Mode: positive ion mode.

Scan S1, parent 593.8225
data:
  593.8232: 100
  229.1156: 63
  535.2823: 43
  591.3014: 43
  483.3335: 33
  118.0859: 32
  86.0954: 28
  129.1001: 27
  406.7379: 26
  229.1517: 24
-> By mass alone: 118.0859 C5H12NO2+, 86.0954 C5H12N+. No formula scored well. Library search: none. Retention 3.3 min.

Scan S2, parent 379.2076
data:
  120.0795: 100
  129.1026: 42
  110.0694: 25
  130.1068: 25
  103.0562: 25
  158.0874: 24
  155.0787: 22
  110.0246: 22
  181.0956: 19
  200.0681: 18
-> Best ion formula, uncertain: C17H27N6O4+. Estimated probability 0.58. Retention 3.3 min.
Fragment ions: 120.0795 C8H10N+; 129.1026 C6H13N2O+; 155.0787 C5H9N5O+•; 181.0956 C9H13N2O2+
Structure candidates for C17H26N6O4 [M+H]+, most likely first: Gly-Phe-Arg, NCC(=O)NC(Cc1ccccc1)C(=O)NC(CCCN=C(N)N)C(=O)O (0.33); Phe-Gly-Arg, NC(N)=NCCCC(NC(=O)CNC(=O)C(N)Cc1ccccc1)C(=O)O (0.06); Phe-Arg-Gly, NC(N)=NCCCC(NC(=O)C(N)Cc1ccccc1)C(=O)NCC(=O)O (0.06); Arg-Phe-Gly, NC(N)=NCCCC(N)C(=O)NC(Cc1ccccc1)C(=O)NCC(=O)O (0.04); none of these (0.51)

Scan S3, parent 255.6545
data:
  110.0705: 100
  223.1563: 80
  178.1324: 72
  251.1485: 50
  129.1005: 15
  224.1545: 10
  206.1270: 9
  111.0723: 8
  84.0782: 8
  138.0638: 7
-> No formula scored well. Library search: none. Retention 3.3 min.

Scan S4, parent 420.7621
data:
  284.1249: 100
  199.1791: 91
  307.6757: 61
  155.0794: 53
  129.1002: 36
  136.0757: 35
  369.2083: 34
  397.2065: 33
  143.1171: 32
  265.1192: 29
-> By mass alone: 136.0757 C8H10NO+. No formula scored well. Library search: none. Retention 3.3 min.

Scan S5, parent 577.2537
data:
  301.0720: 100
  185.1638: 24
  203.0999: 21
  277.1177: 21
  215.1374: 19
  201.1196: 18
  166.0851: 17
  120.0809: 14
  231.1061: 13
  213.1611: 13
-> By mass alone: 120.0809 C8H10N+. No formula scored well. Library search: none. Retention 3.3 min.

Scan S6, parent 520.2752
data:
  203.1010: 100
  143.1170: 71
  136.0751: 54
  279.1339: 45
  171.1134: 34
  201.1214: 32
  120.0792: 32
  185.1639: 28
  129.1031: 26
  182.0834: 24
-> Best ion formula, uncertain: C25H38N5O7+. This scan alone may not settle the call. Estimated probability 0.76. Retention 3.3 min.
Fragment ions: 120.0792 C8H10N+; 136.0751 C8H10NO+; 143.1170 C7H15N2O+; 182.0834 C12H10N2+•; 185.1639 C10H21N2O+; 201.1214 C9H17N2O3+; 203.1010 C8H15N2O4+; 279.1339 C14H19N2O4+

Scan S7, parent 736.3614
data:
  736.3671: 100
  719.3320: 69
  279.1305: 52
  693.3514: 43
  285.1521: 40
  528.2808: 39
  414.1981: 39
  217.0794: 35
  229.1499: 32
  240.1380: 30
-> Mass differences fit NH3 to 719.3320, HNCO to 693.3514. No formula scored well. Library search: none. Retention 3.3 min.

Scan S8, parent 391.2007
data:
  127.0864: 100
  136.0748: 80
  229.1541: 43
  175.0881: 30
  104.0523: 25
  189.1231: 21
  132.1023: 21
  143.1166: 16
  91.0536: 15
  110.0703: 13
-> By mass alone: 127.0864 C6H11N2O+, 91.0536 C7H7+. No formula scored well. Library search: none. Retention 3.3 min.

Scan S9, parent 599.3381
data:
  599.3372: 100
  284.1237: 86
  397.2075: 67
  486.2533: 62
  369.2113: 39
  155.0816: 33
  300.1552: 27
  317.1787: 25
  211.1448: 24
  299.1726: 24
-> Likely formula C27H46N6O9 ([M+H]+, ion C27H47N6O9+). Estimated probability 0.76. Retention 3.3 min.
Fragment ions: 155.0816 C7H11N2O2+; 299.1726 C18H23N2O2+; 317.1787 C13H25N4O5+; 397.2075 C18H29N4O6+; 486.2533 C21H36N5O8+; 599.3372 C27H47N6O9+ (precursor)

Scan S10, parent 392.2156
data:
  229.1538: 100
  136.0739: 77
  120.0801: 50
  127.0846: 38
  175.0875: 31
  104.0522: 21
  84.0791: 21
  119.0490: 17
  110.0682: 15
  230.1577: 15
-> Best ion formula, uncertain: C20H30N3O5+. This scan alone may not settle the call. Estimated probability 0.71. Retention 3.4 min.
Fragment ions: 84.0791 C5H10N+; 119.0490 C8H7O+; 120.0801 C8H10N+; 136.0739 C8H10NO+; 229.1538 C11H21N2O3+

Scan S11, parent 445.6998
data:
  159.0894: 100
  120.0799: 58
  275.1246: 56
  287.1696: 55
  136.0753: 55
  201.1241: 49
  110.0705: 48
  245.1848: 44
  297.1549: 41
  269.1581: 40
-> By mass alone: 136.0753 C8H10NO+, 120.0799 C8H10N+. No formula scored well. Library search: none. Retention 3.4 min.

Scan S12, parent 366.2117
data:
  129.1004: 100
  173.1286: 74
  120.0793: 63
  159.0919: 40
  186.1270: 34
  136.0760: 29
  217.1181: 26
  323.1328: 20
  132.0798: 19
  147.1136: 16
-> By mass alone: 132.0798 C9H10N+. No formula scored well. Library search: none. Retention 3.4 min.

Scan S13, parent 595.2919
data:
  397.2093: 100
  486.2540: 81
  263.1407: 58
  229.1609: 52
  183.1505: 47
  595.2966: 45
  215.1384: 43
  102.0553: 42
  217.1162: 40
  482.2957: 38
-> By mass alone: 102.0553 C4H8NO2+. No formula scored well. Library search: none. Retention 3.4 min.

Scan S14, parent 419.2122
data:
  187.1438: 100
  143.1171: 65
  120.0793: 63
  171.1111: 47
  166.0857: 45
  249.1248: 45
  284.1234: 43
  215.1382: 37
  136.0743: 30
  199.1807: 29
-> No formula scored well. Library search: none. Retention 3.4 min.

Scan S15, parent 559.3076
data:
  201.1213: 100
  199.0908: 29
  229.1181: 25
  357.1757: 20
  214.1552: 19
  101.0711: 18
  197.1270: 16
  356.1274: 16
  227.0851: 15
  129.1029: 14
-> Best ion formula, uncertain: C24H43N6O9+. This scan alone may not settle the call. Estimated probability 0.73. Retention 3.4 min.
Fragment ions: 101.0711 C4H9N2O+; 197.1270 C10H17N2O2+; 199.0908 C5H15N2O6+; 201.1213 C9H17N2O3+; 357.1757 C15H25N4O6+

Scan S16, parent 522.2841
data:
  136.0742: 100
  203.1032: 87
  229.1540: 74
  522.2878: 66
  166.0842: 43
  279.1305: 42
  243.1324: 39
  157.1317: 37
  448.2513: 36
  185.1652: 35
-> No formula scored well. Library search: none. Retention 3.4 min.

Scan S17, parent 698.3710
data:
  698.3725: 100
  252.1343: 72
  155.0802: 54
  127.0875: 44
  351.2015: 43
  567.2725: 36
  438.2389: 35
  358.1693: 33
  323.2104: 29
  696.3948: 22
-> Likely formula C31H51N7O11 ([M+H]+, ion C31H52N7O11+). Estimated probability 0.71. Retention 3.4 min.
Fragment ions: 155.0802 C7H11N2O2+; 323.2104 C21H27N2O+; 438.2389 C18H36N3O9+; 567.2725 C25H39N6O9+; 698.3725 C31H52N7O11+ (precursor)

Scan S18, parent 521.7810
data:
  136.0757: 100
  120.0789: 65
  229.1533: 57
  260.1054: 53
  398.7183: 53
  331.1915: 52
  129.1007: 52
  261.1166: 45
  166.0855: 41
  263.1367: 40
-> By mass alone: 136.0757 C8H10NO+. No formula scored well. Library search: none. Retention 3.4 min.

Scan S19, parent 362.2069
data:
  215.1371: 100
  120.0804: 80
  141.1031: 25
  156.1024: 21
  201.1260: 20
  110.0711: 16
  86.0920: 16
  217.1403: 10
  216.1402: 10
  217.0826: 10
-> Likely formula C19H27N3O4 ([M+H]+, ion C19H28N3O4+). Estimated probability 0.76. Retention 3.4 min.
Fragment ions: 110.0711 C5H8N3+; 120.0804 C8H10N+; 201.1260 C14H17O+; 215.1371 C10H19N2O3+
Structure candidates, most likely first: Phe-Pro-Val, CC(C)C(NC(=O)C1CCCN1C(=O)C(N)Cc1ccccc1)C(=O)O as [M+H]+ (0.20); Phe-Ile-Thr, CCC(C)C(NC(=O)C(N)Cc1ccccc1)C(=O)NC(C(=O)O)C(C)O as [M+H-H2O]+ (0.09); CCOC(=O)C(C)NC(=O)C1CCCN1C(=O)C(N)Cc1ccccc1 as [M+H]+ (in silico) (0.04); none of these (0.67)

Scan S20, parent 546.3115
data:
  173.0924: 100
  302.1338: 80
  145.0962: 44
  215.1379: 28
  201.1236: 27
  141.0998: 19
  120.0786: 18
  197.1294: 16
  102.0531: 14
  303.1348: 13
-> Best ion formula, uncertain: C24H44N5O9+. Estimated probability 0.65. Retention 3.5 min.
Fragment ions: 145.0962 C6H13N2O2+; 201.1236 C12H15N3+•; 215.1379 C10H19N2O3+; 302.1338 C12H20N3O6+

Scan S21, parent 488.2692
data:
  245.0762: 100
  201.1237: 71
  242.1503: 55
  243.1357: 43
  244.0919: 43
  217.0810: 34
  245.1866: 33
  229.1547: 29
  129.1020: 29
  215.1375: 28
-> Likely formula C21H37N5O8 ([M+H]+, ion C21H38N5O8+). Estimated probability 0.88. Retention 3.5 min.
Fragment ions: 129.1020 C6H13N2O+; 201.1237 C12H15N3+•; 215.1375 C10H19N2O3+; 217.0810 C8H13N2O5+; 229.1547 C11H21N2O3+; 243.1357 C16H19O2+; 244.0919 C9H14N3O5+; 245.0762 C9H13N2O6+; 245.1866 C15H23N3+•

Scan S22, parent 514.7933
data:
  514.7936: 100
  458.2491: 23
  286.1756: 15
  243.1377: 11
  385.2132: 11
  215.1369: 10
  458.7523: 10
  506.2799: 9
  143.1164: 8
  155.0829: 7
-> No formula scored well. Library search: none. Retention 3.5 min.

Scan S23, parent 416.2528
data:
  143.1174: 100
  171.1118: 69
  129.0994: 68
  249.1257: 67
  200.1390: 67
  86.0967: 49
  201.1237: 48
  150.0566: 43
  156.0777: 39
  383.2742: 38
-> By mass alone: 143.1174 C7H15N2O+, 86.0967 C5H12N+. No formula scored well. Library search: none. Retention 3.5 min.

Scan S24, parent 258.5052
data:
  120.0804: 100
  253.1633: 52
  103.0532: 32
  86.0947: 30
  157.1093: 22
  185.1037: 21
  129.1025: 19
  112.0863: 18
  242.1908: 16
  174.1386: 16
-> No formula scored well. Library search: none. Retention 3.5 min.

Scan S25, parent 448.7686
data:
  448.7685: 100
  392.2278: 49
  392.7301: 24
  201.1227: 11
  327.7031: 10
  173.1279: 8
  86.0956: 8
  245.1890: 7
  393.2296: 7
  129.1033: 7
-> By mass alone: 86.0956 C5H12N+. No formula scored well. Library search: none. Retention 3.5 min.

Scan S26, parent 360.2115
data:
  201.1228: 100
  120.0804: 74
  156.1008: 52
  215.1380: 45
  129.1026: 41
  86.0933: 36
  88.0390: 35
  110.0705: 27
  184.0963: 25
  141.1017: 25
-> Best ion formula, uncertain: C16H30N3O6+. This scan alone may not settle the call. Estimated probability 0.79. Retention 3.5 min.
Fragment ions: 88.0390 C3H6NO2+; 110.0705 C5H8N3+; 120.0804 C8H10N+; 141.1017 C7H13N2O+; 156.1008 C8H14NO2+; 184.0963 C9H14NO3+; 201.1228 C9H17N2O3+; 215.1380 C10H19N2O3+
Structure candidates for C16H29N3O6 [M+H]+, most likely first: Asp-Ile-Ile, CCC(C)C(NC(=O)C(NC(=O)C(N)CC(=O)O)C(C)CC)C(=O)O (0.13); Asp-Ile-Leu, CCC(C)C(NC(=O)C(N)CC(=O)O)C(=O)NC(CC(C)C)C(=O)O (0.09); Asp-Leu-Leu, CC(C)CC(NC(=O)C(CC(C)C)NC(=O)C(N)CC(=O)O)C(=O)O (0.06); Asp-Leu-Ile, CCC(C)C(NC(=O)C(CC(C)C)NC(=O)C(N)CC(=O)O)C(=O)O (0.06); Leu-Asp-Leu, CC(C)CC(N)C(=O)NC(CC(=O)O)C(=O)NC(CC(C)C)C(=O)O (0.04); none of these (0.62)

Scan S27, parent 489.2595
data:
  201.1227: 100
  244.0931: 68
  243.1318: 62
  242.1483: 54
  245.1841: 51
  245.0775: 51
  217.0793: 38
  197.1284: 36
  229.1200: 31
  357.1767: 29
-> No formula scored well. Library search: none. Retention 3.5 min.

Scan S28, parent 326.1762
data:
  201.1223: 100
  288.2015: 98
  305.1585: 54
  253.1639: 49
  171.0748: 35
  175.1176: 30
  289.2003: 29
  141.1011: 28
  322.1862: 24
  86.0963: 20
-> By mass alone: 86.0963 C5H12N+. No formula scored well. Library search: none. Retention 3.5 min.

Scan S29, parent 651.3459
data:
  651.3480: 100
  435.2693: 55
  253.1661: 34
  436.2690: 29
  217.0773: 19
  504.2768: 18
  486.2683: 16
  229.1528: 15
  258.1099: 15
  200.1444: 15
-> No formula scored well. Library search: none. Retention 3.5 min.

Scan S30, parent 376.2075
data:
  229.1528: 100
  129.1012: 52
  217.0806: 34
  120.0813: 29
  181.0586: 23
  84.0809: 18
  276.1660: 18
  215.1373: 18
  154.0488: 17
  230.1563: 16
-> By mass alone: 84.0809 C5H10N+. No formula scored well. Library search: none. Retention 3.5 min.

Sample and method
Organism or sample type: Homo sapiens
Acquired on: maXis
Extract: ethyl acetate and methanol
Clinical group: cystic fibrosis
Material: sputum
Method: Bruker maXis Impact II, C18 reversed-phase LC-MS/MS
Dataset: Longitudinal CF Sputum Samples
